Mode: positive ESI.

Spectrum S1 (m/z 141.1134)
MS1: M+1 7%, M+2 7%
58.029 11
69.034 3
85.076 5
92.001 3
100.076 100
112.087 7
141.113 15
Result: Ion formula C6H13N4+; adduct and structure open. RT 23.6 min. Energy setting: 53.

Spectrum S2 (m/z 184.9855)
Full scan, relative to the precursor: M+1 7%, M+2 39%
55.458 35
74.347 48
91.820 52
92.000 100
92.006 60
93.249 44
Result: Reads as inorganic or metal-containing ion. A better scan would help confirm this. Estimated probability 0.78. RT 23.6 min. Energy setting: 53.

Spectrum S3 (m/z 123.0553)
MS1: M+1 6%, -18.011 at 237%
53.039 3 C4H5+ loss of C2H2N2O
70.000 3
73.893 3
80.050 35 C5H6N+ loss of HNCO
92.004 7
95.061 4 C5H7N2+ loss of CO
96.044 14 C5H6NO+ loss of HCN
123.055 100 C6H7N2O+ precursor
Result: Likely Nicotinamide, NC(=O)c1cccnc1 (C6H6N2O, [M+H]+). Class: Pyridines and derivatives. Estimated probability 0.89. RT 23.7 min. Energy setting: 53.
Candidates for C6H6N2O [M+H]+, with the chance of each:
- Nicotinamide, NC(=O)c1cccnc1, p=89%
- Isonicotinamide, NC(=O)c1ccncc1, p=4%
- something else, p=7%

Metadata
Mass spectrometer: Thermo Q Exactive Orbitrap
Preparation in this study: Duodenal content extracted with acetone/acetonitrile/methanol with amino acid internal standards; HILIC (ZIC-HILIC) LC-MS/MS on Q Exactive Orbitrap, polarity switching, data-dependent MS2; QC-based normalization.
Sample: run type: pooled QC; treatment group: Quality Control; sample source: Quality Control; chromatography: HILIC; Merck SeQuant ZIC-HILIC (150 x 2.1 mm, 5 µm); material: Duodenum
Study: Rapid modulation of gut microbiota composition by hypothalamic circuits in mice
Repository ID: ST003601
